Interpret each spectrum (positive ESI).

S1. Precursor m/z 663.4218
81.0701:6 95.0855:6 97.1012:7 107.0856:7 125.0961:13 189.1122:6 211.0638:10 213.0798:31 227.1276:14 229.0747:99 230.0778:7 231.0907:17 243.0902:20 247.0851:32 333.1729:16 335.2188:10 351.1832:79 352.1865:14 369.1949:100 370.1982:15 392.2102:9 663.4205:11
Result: Small ions: 107.0856 C8H11+, 97.1012 C7H13+, 95.0855 C7H11+, 81.0701 C6H9+. No formula scored well. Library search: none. tR 223 s.

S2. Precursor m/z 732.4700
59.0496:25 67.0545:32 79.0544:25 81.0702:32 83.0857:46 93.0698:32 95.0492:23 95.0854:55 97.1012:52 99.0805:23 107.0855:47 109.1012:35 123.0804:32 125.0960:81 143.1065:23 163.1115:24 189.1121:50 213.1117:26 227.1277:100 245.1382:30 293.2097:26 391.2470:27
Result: Small ions: 109.1012 C8H13+, 107.0855 C8H11+, 97.1012 C7H13+, 95.0854 C7H11+, 93.0698 C7H9+, 83.0857 C6H11+, 81.0702 C6H9+, 79.0544 C6H7+, 67.0545 C5H7+, 59.0496 C3H7O+. Candidate ion formulas, none certain: C41H66NO10+ (score 0.14, explains 100%). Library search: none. tR 247 s.

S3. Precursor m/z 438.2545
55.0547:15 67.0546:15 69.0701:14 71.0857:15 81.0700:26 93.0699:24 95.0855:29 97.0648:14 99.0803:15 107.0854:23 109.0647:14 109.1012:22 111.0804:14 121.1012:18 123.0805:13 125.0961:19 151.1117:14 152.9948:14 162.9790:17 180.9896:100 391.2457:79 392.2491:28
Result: Small ions: 109.1012 C8H13+, 107.0854 C8H11+, 95.0855 C7H11+, 93.0699 C7H9+, 81.0700 C6H9+, 71.0857 C5H11+, 69.0701 C5H9+, 67.0546 C5H7+, 55.0547 C4H7+. No formula scored well. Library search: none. tR 237 s.

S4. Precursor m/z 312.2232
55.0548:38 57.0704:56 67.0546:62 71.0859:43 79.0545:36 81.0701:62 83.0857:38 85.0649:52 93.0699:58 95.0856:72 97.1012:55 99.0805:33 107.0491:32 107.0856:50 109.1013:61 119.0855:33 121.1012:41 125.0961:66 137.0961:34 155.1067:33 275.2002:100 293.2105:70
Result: Tentative composition C18H31O4+. The selected precursor is its M+1 isotope peak. Confidence 0.71. tR 209 s.

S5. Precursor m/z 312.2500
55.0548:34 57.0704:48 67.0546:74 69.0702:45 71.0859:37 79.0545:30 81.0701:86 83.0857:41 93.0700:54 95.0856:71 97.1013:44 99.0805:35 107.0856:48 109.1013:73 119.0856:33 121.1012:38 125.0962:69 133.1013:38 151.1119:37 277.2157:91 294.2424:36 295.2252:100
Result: Small ions: 109.1013 C8H13+, 107.0856 C8H11+, 97.1013 C7H13+, 95.0856 C7H11+, 93.0700 C7H9+, 83.0857 C6H11+, 81.0701 C6H9+, 79.0545 C6H7+, 71.0859 C5H11+, 69.0702 C5H9+, 67.0546 C5H7+, 57.0704 C4H9+, 55.0548 C4H7+. No formula scored well. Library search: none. tR 223 s.

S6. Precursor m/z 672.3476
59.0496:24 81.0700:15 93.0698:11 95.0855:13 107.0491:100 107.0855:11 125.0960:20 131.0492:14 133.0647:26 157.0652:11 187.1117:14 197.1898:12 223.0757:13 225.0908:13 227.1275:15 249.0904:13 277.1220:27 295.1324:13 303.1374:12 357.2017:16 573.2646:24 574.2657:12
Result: Small ions: 107.0855 C8H11+, 95.0855 C7H11+, 93.0698 C7H9+, 81.0700 C6H9+, 59.0496 C3H7O+. No formula scored well. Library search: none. tR 227 s.

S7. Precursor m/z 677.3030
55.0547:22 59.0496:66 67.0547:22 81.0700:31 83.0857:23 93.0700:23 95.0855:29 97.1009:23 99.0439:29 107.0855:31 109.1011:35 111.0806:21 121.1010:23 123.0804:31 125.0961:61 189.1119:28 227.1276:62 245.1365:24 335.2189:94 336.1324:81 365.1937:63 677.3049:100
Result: Small ions: 109.1011 C8H13+, 107.0855 C8H11+, 97.1009 C7H13+, 95.0855 C7H11+, 93.0700 C7H9+, 83.0857 C6H11+, 81.0700 C6H9+, 67.0547 C5H7+, 59.0496 C3H7O+, 55.0547 C4H7+. No formula scored well. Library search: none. tR 228 s.

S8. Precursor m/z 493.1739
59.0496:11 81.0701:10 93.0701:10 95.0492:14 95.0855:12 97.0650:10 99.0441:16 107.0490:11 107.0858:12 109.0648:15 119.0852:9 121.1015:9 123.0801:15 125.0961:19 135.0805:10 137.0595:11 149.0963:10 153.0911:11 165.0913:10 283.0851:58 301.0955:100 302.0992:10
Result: Small ions: 119.0852 C9H11+, 107.0858 C8H11+, 95.0855 C7H11+, 93.0701 C7H9+, 81.0701 C6H9+, 59.0496 C3H7O+. Candidate ion formulas, none certain: C21H33O11S+ (score 0.08, explains 100%). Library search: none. tR 149 s.

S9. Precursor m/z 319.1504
93.0700:7[C7H9+] 95.0491:7[C6H7O+] 95.0855:9[C7H11+] 97.0649:10[C6H9O+] 99.0441:20[C5H7O2+] 101.0597:9[C5H9O2+] 107.0492:11[C7H7O+] 121.1011:7 123.0806:7 125.0962:7 163.1119:10[C11H15O+] 165.0912:8[C10H13O2+] 181.1223:10[C11H17O2+] 191.1066:7[C12H15O2+] 199.0963:7[C10H15O4+] 205.1227:9[C13H17O2+] 223.1329:15[C13H19O3+] 261.1276:8 279.1382:27 283.1537:19[C15H23O5+] 285.1685:12 319.1508:100[C16H24NaO5+ (precursor)]
Result: Tentative composition C16H24NaO5+. This ion alone may not settle the call. Confidence 0.84. tR 142 s.

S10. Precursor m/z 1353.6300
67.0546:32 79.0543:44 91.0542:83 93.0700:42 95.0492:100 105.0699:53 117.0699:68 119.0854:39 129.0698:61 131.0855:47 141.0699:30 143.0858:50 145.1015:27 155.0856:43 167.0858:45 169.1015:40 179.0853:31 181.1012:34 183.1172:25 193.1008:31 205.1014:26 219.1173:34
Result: Small ions: 169.1015 C13H13+, 155.0856 C12H11+, 145.1015 C11H13+, 143.0858 C11H11+, 141.0699 C11H9+, 131.0855 C10H11+, 129.0698 C10H9+, 119.0854 C9H11+, 117.0699 C9H9+, 105.0699 C8H9+, 93.0700 C7H9+, 91.0542 C7H7+, 79.0543 C6H7+, 67.0546 C5H7+. Often a marker: 91.0542 (benzyl or tropylium); isomers are possible. No formula scored well. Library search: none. tR 242 s.

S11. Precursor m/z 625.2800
69.0338:5[C4H5O+] 85.0286:75[C4H5O2+] 86.0320:5 97.0286:9[C5H5O2+] 99.0443:13[C5H7O2+] 103.0390:93[C4H7O3+] 104.0424:5 107.0492:32[C7H7O+] 109.0285:11[C6H5O2+] 127.0390:100[C6H7O3+] 128.0420:6 145.0497:73[C6H9O4+] 146.0528:5 163.0602:50[C6H11O5+] 187.0597:7[C8H11O5+] 189.1277:4[C13H17O+] 205.0704:6[C8H13O6+] 247.0811:10[C10H15O7+] 277.1223:10[C19H17O2+] 283.1706:5[C19H23O2+] 307.1012:9 447.3459:7
Result: Tentative composition C38H41O8+. This scan alone may not settle the call. Confidence 0.77. tR 164 s.

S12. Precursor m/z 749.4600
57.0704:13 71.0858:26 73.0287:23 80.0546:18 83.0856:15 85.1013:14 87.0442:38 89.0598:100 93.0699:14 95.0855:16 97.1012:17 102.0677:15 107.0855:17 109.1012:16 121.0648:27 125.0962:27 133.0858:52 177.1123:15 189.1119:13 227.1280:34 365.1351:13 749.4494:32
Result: Small ions: 109.1012 C8H13+, 107.0855 C8H11+, 97.1012 C7H13+, 95.0855 C7H11+, 93.0699 C7H9+, 89.0598 C4H9O2+, 87.0442 C4H7O2+, 85.1013 C6H13+, 83.0856 C6H11+, 73.0287 C3H5O2+, 71.0858 C5H11+, 57.0704 C4H9+. Often a marker: 89.0598 (polyethylene glycol unit); isomers are possible. Candidate ion formulas, none certain: C38H70O12P+ (score 0.12, explains 96%). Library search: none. tR 259 s.

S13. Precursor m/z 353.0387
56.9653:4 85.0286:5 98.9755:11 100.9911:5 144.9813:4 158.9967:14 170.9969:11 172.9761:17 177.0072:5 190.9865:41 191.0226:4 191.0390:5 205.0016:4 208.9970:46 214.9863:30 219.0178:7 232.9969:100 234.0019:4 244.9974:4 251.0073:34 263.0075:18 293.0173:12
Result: Reads as metal adduct ion. Confidence 0.87. tR 19 s.

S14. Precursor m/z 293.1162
81.0700:3 95.0856:3 99.0440:3 107.0855:2 109.0649:2 123.0804:2 137.0960:3 211.0754:10[C14H11O2+] 229.1015:3 233.0964:3 247.1116:6[C18H15O+] 250.0985:5 251.1064:18[C17H15O2+] 252.1099:4 257.0960:12[C19H13O+] 257.1352:2 258.0995:3 265.1219:4 275.1064:100[C19H15O2+] 275.2006:2 276.1096:23 293.1147:24[C19H17O3+ (precursor)]
Result: Likely formula C19H16O3 ([M+H]+, ion C19H17O3+). Confidence 0.82. tR 142 s.

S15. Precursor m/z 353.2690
67.0546:47[C5H7+] 79.0544:30[C6H7+] 81.0701:80[C6H9+] 93.0700:52[C7H9+] 95.0856:74[C7H11+] 107.0856:40[C8H11+] 109.1012:37[C8H13+] 121.1012:50 123.1170:20[C9H15+] 131.0858:18[C10H11+] 135.1169:43[C10H15+] 145.1011:20[C11H13+] 147.1172:18[C11H15+] 149.1326:36[C11H17+] 159.1171:20[C12H15+] 161.1325:21[C12H17+] 163.1481:29[C12H19+] 173.1326:24[C13H17+] 187.1480:17[C14H19+] 243.2109:52[C18H27+] 261.2211:100[C18H29O+] 262.2243:23
Result: A weak lead: MG 18:3, C21H36O4, [M+H]+. Confidence 0.57. tR 316 s.

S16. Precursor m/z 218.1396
56.9653:31 78.0552:18[C2H8NO2+] 83.0492:19[C5H7O+] 84.9598:24 85.0285:36[C4H5O2+] 87.0441:31[C4H7O2+] 99.0443:20[C5H7O2+] 111.0444:21[C6H7O2+] 118.0863:100[C5H12NO2+] 145.0172:18 155.0700:20[C8H11O3+] 159.0654:21[C7H11O4+] 161.0487:33 170.9965:23 172.9542:22 173.0483:36 185.0420:27 189.0073:34 191.0591:36 200.0919:25 200.1280:57[C10H18NO3+] 218.1390:85[C10H20NO4+ (precursor)]
Result: Tentative composition C10H20NO4+. Confidence 0.63. tR 22 s.

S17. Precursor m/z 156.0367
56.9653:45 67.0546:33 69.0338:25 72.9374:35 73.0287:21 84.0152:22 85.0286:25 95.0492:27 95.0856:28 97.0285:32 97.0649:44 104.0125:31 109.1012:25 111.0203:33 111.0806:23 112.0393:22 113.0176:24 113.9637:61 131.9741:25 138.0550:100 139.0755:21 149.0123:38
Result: No formula scored well. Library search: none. tR 20 s.

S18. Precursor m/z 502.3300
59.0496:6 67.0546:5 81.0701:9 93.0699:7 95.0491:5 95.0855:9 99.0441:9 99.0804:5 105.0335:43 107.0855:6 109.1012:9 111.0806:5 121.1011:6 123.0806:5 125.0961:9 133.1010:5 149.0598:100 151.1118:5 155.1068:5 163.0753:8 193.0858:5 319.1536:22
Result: Small ions: 109.1012 C8H13+, 107.0855 C8H11+, 95.0855 C7H11+, 93.0699 C7H9+, 81.0701 C6H9+, 67.0546 C5H7+, 59.0496 C3H7O+. Candidate ion formulas, none certain: C26H49NO6P+ (score 0.33, explains 100%). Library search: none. tR 237 s.

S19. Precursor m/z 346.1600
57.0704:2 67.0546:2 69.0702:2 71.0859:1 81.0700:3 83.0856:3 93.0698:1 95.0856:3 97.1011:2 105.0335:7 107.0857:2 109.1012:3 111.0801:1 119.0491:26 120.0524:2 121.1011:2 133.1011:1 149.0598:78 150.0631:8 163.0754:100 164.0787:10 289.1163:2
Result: Candidate ion formulas, none certain: C14H24N3O7+ (score 0.12, explains 100%). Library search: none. tR 245 s.

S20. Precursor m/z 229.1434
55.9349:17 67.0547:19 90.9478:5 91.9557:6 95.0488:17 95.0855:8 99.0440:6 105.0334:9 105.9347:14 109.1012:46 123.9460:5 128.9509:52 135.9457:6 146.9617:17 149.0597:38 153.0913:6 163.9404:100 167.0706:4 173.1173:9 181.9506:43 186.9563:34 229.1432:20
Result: Tentative composition C12H21O4+. This ion alone may not settle the call. Some main peaks are unassigned, so the spectrum may be mixed. tR 492 s.

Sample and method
Sample origin: Homo sapiens
Mass spectrometer: Q Exactive
Study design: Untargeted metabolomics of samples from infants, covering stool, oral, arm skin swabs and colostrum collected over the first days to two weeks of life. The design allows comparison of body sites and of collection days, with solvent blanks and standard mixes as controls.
Extract: ethanol-water (9:1)
Method: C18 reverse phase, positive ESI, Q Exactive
Time: day 1
Material: arm skin swab
